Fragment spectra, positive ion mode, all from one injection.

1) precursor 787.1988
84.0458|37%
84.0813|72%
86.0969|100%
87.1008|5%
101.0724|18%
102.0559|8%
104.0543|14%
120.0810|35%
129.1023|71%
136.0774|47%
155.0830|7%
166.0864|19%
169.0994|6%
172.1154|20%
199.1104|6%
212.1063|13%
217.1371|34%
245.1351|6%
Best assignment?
Low-mass fragments fit 102.0559 C4H8NO2+, 101.0724 C4H9N2O+, 86.0969 C5H12N+, 84.0813 C5H10N+, 84.0458 C4H6NO+. Commonly read as 86.0969 (leucine or isoleucine immonium), 84.0813 (lysine or pipecolate immonium), 84.0458 (glutamate or glutamine fragment), though other structures fit. Retention time: 226 s.

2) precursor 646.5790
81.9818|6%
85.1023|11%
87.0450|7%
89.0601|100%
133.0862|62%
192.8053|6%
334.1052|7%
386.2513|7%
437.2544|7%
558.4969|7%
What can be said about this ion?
Low-mass fragments fit 89.0601 C4H9O2+, 87.0450 C4H7O2+, 85.1023 C6H13+. Commonly read as 89.0601 (polyethylene glycol unit), though other structures fit. Retention time: 343 s.

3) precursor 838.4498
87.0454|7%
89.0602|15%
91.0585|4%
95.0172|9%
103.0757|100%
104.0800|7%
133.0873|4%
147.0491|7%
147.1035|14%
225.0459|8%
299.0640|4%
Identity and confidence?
Low-mass fragments fit 89.0602 C4H9O2+, 87.0454 C4H7O2+. Commonly read as 89.0602 (polyethylene glycol unit), though other structures fit. Retention time: 568 s.

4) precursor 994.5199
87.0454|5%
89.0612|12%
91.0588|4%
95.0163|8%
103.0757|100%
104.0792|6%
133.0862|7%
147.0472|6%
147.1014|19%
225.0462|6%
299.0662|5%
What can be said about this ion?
Low-mass fragments fit 89.0612 C4H9O2+, 87.0454 C4H7O2+. Retention time: 588 s.

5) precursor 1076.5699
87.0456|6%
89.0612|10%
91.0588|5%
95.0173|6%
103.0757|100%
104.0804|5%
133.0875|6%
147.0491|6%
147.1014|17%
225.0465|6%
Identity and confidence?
Low-mass fragments fit 89.0612 C4H9O2+, 87.0456 C4H7O2+. Retention time: 590 s.

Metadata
Instrument: Q Exactive
Study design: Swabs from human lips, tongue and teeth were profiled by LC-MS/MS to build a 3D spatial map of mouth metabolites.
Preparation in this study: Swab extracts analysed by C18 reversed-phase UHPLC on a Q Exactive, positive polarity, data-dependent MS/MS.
Run type: standard
Method: C18 RP-UHPLC, Q Exactive, positive mode
Study: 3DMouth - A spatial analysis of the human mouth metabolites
Tags: Human, Swab, Mouth, Teeth
